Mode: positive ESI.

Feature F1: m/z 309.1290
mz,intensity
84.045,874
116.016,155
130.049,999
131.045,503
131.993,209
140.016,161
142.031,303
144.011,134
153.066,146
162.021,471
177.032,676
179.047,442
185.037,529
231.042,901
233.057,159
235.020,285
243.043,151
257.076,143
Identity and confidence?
Composition C11H21N2O8+; not identified further. A better scan would help confirm this. Some main peaks are unassigned, so the spectrum may be mixed. Eluted at 0.3 min.

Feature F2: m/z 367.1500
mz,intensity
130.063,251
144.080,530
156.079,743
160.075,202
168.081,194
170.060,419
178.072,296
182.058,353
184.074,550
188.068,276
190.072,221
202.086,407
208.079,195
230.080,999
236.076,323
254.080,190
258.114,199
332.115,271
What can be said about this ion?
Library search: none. No confident formula. By mass alone: 144.080 C10H10N+. Eluted at 0.5 min.

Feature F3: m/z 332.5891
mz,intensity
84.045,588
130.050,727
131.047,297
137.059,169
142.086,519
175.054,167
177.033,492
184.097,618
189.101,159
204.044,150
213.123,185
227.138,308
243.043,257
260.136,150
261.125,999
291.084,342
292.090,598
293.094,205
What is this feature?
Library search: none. No confident formula. By mass alone: 130.050 C5H8NO3+, 84.045 C4H6NO+. Often a marker: 84.045 (glutamate or glutamine fragment); isomers are possible. Eluted at 0.7 min.

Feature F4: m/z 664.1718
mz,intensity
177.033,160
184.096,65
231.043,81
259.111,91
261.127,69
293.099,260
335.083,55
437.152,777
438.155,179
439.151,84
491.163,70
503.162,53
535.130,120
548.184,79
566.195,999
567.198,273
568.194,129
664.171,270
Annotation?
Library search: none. No confident formula. Losses from the precursor: H3PO4 to 566.195, C5H7NO3 to 535.130. Eluted at 0.8 min.

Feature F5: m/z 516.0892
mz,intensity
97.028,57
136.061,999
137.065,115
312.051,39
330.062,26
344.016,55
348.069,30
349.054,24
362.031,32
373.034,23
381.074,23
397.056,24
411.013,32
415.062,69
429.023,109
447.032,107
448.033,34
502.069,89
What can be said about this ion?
Likely formula C14H23N5O12P2 ([M+H]+, ion C14H24N5O12P2+). Estimated probability 0.76. Eluted at 0.8 min.
Peaks:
  502.069 = C13H22N5O12P2+
  447.032 = C10H17N4O12P2+
  136.061 = C5H6N5+
  97.028 = C5H5O2+
Possible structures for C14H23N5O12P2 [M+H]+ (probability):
  CC(O)C(O)COP(=O)(O)OP(=O)(O)OCC1OC(n2cnc3c(N)ncnc32)C(O)C1O, p=0.50
  none of these, p=0.50

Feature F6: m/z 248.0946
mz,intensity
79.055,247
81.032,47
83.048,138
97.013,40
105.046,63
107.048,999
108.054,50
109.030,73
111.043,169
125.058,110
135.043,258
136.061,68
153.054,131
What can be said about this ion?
Ion formula probably C10H18NO4S+. Estimated probability 0.77. Eluted at 0.8 min.
Peaks:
  153.054 = C8H9O3+
  135.043 = C8H7O2+
  111.043 = C6H7O2+
  107.048 = C7H7O+
  83.048 = C5H7O+
  81.032 = C5H5O+
  79.055 = C6H7+

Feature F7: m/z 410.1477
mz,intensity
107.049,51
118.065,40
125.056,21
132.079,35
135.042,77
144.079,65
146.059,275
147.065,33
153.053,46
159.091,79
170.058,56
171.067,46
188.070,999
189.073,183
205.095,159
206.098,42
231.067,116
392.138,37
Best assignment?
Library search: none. No confident formula. By mass alone: 159.091 C10H11N2+, 107.049 C7H7O+. Eluted at 0.9 min.

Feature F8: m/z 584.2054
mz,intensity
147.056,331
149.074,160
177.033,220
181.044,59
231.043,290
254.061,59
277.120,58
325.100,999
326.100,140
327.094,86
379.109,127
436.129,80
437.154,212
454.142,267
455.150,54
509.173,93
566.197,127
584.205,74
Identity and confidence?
Ion formula probably C21H38N5O10S2+. Estimated probability 0.52. Eluted at 1.7 min.
Peaks:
  584.205 = precursor
  566.197 = C21H36N5O9S2+
  509.173 = C19H33N4O8S2+
  455.150 = C17H31N2O8S2+
  454.142 = C15H28N5O7S2+
  149.074 = C5H13N2OS+

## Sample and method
Source: Mus musculus
Mass spectrometer: impact
Method: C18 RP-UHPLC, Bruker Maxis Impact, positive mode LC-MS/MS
